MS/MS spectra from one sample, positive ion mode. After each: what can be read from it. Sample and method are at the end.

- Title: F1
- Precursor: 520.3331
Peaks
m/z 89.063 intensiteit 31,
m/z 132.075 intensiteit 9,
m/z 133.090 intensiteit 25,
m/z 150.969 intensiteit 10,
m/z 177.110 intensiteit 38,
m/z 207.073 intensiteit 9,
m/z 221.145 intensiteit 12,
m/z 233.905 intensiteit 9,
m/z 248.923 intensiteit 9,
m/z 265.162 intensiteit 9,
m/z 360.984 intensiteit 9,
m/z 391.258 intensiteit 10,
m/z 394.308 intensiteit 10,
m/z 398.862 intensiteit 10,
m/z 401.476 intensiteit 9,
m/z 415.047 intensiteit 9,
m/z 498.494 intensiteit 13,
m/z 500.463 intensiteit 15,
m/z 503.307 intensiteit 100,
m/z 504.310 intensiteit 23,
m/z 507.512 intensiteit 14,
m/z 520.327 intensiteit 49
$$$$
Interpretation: Ion formula probably C22H50NO12+. This scan alone may not settle the call. RT = 4.2 min

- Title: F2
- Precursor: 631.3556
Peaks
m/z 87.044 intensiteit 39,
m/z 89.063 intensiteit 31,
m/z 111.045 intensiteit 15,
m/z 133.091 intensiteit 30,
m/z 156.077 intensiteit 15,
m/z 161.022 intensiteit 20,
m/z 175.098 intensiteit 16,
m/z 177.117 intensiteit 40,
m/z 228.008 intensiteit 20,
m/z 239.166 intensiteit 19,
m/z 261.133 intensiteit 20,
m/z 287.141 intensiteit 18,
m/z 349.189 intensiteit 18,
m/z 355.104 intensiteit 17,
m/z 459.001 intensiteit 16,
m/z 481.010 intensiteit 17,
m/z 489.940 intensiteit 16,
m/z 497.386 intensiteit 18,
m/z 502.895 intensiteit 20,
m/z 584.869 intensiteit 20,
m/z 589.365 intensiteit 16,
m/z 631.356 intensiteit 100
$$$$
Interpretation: Ion formula probably C28H55O15+. This scan alone may not settle the call. Some main peaks are unassigned, so the spectrum may be mixed. RT = 4.4 min

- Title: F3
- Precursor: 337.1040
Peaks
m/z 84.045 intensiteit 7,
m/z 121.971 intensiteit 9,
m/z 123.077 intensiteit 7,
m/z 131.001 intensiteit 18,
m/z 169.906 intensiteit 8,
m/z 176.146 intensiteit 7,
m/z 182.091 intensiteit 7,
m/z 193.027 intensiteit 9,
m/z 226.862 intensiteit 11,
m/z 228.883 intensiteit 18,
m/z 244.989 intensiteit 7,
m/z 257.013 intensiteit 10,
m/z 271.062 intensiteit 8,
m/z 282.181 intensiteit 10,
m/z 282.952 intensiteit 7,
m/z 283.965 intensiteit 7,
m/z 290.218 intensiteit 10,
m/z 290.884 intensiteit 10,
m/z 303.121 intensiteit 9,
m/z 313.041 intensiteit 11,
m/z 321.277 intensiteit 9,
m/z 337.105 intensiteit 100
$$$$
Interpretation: Ion formula probably C15H17N2O7+. May be an in-source fragment. RT = 4.3 min

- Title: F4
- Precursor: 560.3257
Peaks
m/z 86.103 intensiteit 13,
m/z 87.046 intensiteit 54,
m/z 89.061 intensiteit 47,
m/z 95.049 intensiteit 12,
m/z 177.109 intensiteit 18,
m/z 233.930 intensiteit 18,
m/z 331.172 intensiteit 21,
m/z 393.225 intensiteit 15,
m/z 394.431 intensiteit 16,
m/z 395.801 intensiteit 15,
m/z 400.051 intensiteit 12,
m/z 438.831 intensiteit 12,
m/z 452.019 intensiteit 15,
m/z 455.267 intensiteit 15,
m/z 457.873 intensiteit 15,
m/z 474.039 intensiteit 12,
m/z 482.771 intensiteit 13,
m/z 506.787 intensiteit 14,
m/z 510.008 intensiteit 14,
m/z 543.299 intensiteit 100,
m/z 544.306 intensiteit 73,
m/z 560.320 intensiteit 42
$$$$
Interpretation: The ion is C24H50NO13+. This scan alone may not settle the call. Some main peaks are unassigned, so the spectrum may be mixed. RT = 4.1 min

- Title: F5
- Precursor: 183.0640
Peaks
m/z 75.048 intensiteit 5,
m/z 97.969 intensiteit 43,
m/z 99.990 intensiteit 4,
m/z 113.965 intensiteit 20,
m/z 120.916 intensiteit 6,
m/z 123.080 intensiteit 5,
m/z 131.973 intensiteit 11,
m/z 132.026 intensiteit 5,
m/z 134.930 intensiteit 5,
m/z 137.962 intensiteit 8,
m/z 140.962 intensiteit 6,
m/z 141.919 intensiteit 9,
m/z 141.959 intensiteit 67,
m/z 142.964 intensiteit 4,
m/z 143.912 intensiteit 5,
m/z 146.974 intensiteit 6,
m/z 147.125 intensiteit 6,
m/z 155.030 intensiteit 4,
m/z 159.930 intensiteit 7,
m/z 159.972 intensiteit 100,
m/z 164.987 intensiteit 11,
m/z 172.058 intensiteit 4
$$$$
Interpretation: Likely inorganic or metal-containing ion. RT = 4.2 min

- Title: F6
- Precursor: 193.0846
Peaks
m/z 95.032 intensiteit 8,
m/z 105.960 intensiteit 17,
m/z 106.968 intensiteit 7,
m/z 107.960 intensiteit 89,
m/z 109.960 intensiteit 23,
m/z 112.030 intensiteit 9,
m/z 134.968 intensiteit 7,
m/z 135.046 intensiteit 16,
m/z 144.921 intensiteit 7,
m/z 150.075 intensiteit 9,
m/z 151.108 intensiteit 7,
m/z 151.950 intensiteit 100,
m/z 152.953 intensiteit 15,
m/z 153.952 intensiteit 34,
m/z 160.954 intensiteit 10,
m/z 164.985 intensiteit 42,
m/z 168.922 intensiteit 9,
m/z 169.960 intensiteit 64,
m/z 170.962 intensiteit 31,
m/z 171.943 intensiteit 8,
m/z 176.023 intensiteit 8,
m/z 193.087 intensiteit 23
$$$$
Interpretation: Likely inorganic or metal-containing ion. This scan alone may not settle the call. RT = 4.3 min

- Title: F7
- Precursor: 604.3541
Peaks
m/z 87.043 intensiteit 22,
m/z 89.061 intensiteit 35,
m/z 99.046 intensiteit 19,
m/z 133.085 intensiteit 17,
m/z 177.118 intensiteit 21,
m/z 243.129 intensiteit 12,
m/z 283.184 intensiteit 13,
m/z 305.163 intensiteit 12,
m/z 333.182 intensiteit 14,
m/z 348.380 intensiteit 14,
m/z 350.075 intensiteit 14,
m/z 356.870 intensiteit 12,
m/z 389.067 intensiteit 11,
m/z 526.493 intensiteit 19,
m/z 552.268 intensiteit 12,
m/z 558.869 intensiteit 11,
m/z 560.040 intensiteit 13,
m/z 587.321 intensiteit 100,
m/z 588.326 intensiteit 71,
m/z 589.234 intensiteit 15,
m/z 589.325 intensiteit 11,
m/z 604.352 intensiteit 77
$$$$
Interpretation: Unassigned. RT = 4.3 min

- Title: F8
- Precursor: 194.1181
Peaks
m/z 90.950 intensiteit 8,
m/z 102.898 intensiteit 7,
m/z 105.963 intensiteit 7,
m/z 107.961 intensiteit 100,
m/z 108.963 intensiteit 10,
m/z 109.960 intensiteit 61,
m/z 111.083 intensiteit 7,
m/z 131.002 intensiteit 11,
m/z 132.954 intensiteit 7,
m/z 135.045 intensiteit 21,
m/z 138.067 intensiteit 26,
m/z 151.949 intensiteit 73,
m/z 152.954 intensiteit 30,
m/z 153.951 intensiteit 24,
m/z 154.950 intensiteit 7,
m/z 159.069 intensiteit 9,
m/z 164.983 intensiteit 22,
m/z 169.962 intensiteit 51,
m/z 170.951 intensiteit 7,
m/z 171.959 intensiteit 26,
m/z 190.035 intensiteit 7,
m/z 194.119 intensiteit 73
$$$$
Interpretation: Likely inorganic or metal-containing ion. RT = 4.1 min

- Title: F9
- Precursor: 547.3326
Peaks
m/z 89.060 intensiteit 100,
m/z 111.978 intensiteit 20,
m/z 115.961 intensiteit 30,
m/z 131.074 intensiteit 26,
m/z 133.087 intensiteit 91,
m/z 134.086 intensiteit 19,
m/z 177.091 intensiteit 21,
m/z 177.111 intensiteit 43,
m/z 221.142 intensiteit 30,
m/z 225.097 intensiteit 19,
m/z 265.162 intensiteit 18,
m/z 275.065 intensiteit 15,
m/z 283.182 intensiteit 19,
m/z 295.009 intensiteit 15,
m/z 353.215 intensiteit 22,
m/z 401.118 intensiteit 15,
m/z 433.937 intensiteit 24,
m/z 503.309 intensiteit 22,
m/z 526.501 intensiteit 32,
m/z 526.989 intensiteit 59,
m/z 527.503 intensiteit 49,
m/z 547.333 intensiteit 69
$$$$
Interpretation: Unassigned. RT = 4.3 min

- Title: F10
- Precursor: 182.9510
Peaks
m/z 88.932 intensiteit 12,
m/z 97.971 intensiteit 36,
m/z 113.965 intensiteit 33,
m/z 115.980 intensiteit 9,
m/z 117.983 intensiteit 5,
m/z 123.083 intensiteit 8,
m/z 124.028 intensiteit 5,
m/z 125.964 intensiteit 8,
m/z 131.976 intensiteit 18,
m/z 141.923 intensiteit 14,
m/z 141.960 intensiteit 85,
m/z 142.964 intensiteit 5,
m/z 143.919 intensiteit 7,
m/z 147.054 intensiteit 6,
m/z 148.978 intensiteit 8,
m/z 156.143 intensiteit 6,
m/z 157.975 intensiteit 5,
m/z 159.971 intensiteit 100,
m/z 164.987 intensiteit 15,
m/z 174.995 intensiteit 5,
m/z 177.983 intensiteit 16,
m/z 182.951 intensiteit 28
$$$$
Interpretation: Likely inorganic or metal-containing ion. RT = 4.3 min

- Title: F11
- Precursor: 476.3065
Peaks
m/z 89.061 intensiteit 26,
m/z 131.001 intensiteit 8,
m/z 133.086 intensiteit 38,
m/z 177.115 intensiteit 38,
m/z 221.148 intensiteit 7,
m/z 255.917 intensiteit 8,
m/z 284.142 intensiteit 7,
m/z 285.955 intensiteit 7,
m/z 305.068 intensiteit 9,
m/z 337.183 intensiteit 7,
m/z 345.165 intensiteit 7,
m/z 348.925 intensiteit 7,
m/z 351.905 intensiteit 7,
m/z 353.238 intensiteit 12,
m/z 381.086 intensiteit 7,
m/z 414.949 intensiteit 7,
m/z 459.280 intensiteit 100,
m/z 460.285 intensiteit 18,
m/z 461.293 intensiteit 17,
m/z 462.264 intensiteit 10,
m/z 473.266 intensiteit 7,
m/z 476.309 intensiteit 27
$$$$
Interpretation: Ion formula probably C20H46NO11+. RT = 4.1 min

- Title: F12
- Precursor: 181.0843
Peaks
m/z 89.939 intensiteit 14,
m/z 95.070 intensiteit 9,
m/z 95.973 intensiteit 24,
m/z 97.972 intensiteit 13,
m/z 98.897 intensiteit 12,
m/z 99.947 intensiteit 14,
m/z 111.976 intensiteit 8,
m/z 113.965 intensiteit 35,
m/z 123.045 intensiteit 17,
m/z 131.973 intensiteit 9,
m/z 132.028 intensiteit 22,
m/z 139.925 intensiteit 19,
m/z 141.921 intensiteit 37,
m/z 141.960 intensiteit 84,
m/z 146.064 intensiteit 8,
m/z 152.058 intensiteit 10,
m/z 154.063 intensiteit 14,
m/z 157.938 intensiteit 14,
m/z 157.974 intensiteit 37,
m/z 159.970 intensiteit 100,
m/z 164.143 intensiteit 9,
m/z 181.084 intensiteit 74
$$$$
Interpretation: Likely inorganic or metal-containing ion. This scan alone may not settle the call. RT = 4.1 min

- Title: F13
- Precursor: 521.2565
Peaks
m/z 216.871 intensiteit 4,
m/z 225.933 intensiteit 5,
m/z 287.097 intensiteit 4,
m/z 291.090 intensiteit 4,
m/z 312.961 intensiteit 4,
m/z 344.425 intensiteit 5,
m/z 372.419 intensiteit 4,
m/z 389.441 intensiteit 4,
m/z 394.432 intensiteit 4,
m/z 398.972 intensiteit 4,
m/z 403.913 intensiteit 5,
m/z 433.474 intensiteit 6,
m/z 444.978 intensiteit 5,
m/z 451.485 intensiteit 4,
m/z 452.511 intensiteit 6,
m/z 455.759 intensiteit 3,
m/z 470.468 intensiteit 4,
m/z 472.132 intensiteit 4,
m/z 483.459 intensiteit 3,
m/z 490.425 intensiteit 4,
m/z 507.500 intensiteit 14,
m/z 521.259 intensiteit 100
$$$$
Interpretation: Ion formula probably C22H42NaO12+. Another ion of the same compound would help confirm this. RT = 4.0 min

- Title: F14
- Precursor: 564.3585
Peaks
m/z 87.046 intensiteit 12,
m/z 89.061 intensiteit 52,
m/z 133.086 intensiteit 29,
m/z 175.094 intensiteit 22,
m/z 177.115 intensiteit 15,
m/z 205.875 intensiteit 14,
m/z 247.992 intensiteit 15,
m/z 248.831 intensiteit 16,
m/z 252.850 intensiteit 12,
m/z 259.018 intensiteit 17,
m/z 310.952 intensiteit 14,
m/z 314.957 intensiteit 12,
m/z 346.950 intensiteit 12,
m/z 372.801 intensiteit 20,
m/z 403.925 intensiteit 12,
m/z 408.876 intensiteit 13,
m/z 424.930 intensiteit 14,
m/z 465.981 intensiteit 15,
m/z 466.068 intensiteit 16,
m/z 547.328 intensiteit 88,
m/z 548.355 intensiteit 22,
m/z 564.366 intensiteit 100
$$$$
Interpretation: Ion formula probably C24H54NO13+. RT = 4.3 min

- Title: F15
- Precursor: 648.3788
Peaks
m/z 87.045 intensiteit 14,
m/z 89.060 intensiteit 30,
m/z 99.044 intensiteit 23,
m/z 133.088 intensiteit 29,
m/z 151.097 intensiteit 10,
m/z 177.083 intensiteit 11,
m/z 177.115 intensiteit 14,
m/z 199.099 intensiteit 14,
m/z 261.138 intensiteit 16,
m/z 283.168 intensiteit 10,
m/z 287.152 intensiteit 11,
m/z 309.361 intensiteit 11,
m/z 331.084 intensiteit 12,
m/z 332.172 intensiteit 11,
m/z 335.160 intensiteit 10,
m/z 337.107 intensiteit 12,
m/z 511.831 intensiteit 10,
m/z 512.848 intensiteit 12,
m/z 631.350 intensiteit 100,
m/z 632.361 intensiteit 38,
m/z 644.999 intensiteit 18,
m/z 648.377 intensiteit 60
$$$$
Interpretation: No confident match or formula. RT = 4.4 min

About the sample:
Organism: Mus musculus
Mass spectrometer: maXis 4G
Preparation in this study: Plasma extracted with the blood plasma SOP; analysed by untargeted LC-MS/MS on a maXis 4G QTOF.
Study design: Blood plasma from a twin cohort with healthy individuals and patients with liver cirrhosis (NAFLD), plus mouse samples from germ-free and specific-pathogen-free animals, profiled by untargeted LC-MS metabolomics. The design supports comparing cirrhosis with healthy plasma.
This injection: group: germ-free mouse
Study: Nobel twin study blood plasma
